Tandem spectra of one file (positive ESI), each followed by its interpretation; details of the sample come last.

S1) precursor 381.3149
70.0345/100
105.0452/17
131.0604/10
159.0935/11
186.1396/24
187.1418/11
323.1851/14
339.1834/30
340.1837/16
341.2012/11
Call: Fragments with one fitting formula: 131.0604 C8H7N2+, 105.0452 C6H5N2+. Elutes at 5.1 min.

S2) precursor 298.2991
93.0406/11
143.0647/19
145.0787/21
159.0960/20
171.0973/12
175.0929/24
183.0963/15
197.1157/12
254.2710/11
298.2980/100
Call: No confident match or formula. Elutes at 8.1 min.

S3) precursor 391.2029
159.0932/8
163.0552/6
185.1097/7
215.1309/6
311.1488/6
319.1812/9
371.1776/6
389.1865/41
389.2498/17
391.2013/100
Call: Unassigned. Elutes at 0.4 min.

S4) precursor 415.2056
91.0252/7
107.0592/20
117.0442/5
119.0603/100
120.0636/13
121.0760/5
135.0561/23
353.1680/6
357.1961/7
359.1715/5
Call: Fragments with one fitting formula: 121.0760 C7H9N2+, 119.0603 C7H7N2+. Elutes at 4.4 min.

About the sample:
Organism: Sarcophyton trocheliophorum
Acquired on: maXis
Latitude and longitude as deposited: 7.08 N, 134.26 E
Extract: dichloromethane-methanol (1:1)
Material: soft coral tissue, dried
Method: C18 reverse phase, ESI positive, maXis
Data set: Sarcophyton coral samples from Palau
